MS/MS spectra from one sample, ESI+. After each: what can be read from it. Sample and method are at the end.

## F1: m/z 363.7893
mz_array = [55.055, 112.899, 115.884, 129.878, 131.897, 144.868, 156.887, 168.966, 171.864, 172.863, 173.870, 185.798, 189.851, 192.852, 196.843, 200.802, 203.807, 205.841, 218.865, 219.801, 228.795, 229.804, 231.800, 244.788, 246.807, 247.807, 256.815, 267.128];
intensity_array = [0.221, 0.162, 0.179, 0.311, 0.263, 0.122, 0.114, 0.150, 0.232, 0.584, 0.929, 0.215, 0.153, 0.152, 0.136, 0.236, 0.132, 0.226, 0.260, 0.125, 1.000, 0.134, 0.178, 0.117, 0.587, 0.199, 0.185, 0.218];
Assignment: Reads as inorganic or metal-containing ion. Retention time: 914 s.

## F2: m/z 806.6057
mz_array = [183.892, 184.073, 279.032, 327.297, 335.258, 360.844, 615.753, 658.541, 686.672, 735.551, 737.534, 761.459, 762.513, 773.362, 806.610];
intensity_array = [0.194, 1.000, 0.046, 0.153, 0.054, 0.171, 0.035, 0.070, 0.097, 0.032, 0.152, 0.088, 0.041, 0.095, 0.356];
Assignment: Ion formula probably C47H85NO7P+. Likely class: Glycerophospholipids. Retention time: 914 s.

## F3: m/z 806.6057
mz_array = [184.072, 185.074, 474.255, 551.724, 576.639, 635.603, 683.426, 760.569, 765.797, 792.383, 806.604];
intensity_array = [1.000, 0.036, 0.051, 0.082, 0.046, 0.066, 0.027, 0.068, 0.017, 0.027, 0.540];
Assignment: Ion formula probably C47H85NO7P+. Likely class: Glycerophospholipids. Retention time: 915 s.

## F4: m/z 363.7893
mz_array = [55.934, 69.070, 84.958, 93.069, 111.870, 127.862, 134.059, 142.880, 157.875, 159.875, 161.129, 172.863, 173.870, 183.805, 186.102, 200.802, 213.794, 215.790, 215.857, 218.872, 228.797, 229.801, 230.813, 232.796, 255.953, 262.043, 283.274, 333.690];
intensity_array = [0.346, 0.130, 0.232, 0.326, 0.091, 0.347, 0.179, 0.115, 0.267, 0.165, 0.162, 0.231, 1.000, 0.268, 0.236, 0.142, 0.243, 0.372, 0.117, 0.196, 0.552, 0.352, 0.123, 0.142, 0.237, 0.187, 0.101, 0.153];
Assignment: Reads as inorganic or metal-containing ion. Retention time: 915 s.

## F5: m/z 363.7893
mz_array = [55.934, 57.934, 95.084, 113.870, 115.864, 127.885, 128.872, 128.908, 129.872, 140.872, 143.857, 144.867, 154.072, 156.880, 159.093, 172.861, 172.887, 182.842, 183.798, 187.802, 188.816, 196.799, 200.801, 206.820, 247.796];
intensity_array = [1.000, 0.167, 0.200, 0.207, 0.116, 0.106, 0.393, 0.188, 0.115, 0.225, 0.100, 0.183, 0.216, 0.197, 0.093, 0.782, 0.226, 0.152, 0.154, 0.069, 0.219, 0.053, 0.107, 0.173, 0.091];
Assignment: Reads as inorganic or metal-containing ion. Retention time: 915 s.

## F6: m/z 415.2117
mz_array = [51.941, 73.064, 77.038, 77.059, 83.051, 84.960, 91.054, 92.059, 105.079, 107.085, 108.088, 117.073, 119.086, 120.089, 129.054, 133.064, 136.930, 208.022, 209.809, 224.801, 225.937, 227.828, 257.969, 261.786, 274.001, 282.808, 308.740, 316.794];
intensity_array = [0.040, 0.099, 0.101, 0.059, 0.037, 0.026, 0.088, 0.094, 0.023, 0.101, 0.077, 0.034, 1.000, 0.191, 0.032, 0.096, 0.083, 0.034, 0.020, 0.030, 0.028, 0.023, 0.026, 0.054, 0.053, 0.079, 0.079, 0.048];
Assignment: Main product ions: 133.064 C9H9O+, 119.086 C9H11+, 107.085 C8H11+, 91.054 C7H7+, 77.038 C6H5+, 73.064 C4H9O+. Likely formula C24H30O6 ([M+H]+, ion C24H31O6+). Retention time: 916 s.

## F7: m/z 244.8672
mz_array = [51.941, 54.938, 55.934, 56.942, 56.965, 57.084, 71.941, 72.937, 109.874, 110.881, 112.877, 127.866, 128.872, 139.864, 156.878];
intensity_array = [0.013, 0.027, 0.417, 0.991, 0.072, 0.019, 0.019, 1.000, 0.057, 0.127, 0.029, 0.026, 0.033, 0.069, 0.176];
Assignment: Reads as inorganic or metal-containing ion. Retention time: 916 s.

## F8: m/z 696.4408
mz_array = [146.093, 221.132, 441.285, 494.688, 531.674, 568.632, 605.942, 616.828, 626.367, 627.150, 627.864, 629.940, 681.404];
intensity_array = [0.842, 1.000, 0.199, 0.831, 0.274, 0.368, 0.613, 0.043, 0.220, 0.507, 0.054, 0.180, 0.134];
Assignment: Ion formula probably C30H66NO16+. This scan alone may not settle the call. Much of the strong signal is not assigned to this ion. Retention time: 916 s.

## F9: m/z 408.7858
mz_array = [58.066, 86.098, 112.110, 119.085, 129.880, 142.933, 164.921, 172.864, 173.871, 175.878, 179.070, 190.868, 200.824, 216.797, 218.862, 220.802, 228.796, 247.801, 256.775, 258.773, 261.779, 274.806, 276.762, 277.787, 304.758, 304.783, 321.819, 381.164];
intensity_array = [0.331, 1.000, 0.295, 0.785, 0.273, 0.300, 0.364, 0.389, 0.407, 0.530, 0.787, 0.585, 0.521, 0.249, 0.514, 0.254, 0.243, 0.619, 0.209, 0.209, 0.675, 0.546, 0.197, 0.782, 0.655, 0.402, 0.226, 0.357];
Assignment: Reads as inorganic or metal-containing ion. Retention time: 917 s.

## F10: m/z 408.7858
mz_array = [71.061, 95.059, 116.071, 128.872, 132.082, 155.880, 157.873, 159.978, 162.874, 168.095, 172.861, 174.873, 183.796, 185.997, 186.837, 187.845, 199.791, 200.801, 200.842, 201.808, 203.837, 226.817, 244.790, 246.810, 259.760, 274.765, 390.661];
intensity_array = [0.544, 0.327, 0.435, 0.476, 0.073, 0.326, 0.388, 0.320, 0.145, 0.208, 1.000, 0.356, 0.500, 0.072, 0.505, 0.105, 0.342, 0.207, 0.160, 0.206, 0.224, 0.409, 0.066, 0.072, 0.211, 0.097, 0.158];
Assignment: Reads as inorganic or metal-containing ion. Retention time: 917 s.

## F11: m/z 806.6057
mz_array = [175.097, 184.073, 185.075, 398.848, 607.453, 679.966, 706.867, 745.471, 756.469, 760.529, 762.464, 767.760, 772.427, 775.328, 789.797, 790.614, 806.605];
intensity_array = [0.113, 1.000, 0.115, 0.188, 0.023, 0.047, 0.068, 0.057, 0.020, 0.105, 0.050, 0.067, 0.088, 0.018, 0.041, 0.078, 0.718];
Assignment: Ion formula probably C47H85NO7P+. Likely class: Glycerophospholipids. Retention time: 917 s.

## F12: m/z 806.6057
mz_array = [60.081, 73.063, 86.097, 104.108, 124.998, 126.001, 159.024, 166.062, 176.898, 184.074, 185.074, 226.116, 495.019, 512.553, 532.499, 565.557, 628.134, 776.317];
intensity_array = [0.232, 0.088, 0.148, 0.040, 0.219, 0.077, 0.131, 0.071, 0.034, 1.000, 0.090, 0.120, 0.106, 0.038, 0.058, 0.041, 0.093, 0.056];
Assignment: Ion formula probably C47H85NO7P+. Likely class: Glycerophospholipids. This scan alone may not settle the call. Retention time: 917 s.

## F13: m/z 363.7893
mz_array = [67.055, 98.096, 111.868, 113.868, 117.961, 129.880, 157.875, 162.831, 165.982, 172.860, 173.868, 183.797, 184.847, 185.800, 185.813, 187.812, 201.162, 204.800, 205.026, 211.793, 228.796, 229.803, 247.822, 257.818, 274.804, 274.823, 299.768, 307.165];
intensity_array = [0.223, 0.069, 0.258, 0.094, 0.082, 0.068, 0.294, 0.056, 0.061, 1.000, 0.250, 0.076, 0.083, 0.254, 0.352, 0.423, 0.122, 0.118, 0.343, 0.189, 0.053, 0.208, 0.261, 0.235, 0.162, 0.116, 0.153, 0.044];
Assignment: Reads as inorganic or metal-containing ion. Retention time: 918 s.

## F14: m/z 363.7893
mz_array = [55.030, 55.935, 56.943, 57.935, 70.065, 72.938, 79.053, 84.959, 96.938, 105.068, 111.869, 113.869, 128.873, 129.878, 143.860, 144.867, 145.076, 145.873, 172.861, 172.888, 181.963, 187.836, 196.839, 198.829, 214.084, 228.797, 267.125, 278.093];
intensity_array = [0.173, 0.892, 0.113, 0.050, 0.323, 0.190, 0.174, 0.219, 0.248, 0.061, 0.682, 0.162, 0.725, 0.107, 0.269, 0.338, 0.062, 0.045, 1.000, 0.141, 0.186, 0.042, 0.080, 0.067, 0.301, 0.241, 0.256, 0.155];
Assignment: Reads as inorganic or metal-containing ion. Retention time: 918 s.

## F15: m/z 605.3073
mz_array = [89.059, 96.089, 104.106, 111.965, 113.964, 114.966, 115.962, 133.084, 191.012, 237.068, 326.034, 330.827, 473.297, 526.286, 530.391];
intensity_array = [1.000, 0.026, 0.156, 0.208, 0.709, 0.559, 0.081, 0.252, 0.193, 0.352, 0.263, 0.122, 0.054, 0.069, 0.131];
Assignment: Low-mass fragments fit 104.106 C5H14NO+, 89.059 C4H9O2+. Possible markers: 104.106 (choline), 89.059 (polyethylene glycol unit). Retention time: 919 s.

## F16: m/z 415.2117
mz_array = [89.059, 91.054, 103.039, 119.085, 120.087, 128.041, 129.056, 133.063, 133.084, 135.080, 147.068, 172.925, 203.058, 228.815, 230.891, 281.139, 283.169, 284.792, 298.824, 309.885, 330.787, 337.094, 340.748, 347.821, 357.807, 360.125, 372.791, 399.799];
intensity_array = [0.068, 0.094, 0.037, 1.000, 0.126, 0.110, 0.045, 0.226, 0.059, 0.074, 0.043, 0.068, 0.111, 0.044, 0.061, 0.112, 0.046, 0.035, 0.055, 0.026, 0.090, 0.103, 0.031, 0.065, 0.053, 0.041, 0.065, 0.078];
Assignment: Fragment formulas: 281.139 C15H21O5+, 135.080 C9H11O+, 119.085 C9H11+, 91.054 C7H7+. Likely formula C24H30O6 ([M+H]+, ion C24H31O6+). Retention time: 919 s.

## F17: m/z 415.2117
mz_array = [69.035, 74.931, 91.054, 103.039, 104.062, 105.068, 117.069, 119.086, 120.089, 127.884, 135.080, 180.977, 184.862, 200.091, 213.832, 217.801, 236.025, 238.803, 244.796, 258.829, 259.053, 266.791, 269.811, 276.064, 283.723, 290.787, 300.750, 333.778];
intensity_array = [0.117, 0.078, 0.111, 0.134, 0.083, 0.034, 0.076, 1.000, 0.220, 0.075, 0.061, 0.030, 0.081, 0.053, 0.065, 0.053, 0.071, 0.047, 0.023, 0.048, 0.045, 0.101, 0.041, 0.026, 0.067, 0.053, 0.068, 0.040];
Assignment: Peaks explained: 119.086 C9H11+, 103.039 C4H7O3+. Likely formula C24H30O6 ([M+H]+, ion C24H31O6+). Retention time: 919 s.
Chance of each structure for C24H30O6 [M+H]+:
  Austinoneol, C=C1C2(C)CC3=C(C)C4(C=CC(=O)OC4(C)C)CCC3(C)C1(C(=O)OC)C(=O)C2O (14%)
  other (86%)

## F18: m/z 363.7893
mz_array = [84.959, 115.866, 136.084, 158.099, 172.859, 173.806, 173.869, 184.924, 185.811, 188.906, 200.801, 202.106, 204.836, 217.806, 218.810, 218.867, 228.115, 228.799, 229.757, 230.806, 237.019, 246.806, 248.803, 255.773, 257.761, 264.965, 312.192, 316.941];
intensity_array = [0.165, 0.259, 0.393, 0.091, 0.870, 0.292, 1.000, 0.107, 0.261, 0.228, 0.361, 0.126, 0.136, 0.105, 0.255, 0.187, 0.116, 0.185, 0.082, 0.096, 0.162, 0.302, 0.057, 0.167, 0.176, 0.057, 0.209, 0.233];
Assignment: Reads as inorganic or metal-containing ion. Retention time: 919 s.

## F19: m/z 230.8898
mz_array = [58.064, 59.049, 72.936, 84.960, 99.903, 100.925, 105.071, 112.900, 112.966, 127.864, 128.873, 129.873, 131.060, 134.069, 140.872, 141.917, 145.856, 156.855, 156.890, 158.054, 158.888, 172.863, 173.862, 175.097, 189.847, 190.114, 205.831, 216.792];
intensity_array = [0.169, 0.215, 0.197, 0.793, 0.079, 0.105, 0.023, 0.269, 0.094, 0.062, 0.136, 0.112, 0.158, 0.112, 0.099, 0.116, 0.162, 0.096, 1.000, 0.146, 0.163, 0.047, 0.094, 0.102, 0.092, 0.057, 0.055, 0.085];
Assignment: Ion formula probably C4HBrNaO5+. This scan alone may not settle the call. Much of the strong signal is not assigned to this ion. Retention time: 920 s.

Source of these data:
Organism: Tunicata
Instrument: 6545 Q-TOF LC/MS
Preparation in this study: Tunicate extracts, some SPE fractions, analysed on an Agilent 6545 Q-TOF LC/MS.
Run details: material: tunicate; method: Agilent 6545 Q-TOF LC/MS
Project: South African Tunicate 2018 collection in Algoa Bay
